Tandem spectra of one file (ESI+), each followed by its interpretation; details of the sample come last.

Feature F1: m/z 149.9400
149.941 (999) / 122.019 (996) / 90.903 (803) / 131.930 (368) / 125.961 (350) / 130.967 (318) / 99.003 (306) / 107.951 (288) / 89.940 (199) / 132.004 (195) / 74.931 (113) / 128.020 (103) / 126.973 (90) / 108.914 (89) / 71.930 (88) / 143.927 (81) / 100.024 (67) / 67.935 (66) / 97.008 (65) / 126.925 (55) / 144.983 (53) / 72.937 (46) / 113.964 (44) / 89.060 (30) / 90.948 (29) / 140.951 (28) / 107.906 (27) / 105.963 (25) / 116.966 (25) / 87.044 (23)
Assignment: Reads as inorganic or metal-containing ion. Estimated probability 0.80. RT 0.1 min.

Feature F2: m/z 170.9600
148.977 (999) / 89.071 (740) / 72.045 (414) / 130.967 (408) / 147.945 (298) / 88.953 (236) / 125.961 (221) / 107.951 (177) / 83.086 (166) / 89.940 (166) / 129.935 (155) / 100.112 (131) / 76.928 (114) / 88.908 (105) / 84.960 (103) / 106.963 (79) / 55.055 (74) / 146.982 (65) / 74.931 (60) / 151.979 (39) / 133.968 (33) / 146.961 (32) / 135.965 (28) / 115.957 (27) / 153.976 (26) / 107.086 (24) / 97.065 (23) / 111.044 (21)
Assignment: Reads as inorganic or metal-containing ion. Estimated probability 0.80. RT 0.2 min.

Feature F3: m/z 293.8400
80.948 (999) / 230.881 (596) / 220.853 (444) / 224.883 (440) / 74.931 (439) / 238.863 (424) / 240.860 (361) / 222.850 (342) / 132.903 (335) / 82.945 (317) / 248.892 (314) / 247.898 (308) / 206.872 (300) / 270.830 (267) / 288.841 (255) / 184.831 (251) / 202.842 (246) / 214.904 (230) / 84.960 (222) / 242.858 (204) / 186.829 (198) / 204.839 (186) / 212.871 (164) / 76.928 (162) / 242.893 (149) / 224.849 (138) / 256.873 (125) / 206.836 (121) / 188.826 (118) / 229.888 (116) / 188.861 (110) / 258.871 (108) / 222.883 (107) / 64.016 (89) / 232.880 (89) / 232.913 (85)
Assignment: Reads as inorganic or metal-containing ion. Estimated probability 0.65. RT 0.3 min.

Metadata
Source given for the study: environmental samples
MS platform: Q Exactive
Preparation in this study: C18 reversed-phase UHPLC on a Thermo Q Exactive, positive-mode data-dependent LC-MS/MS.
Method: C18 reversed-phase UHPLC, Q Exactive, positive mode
Data set: EMP 500 Metabolomics
Keywords: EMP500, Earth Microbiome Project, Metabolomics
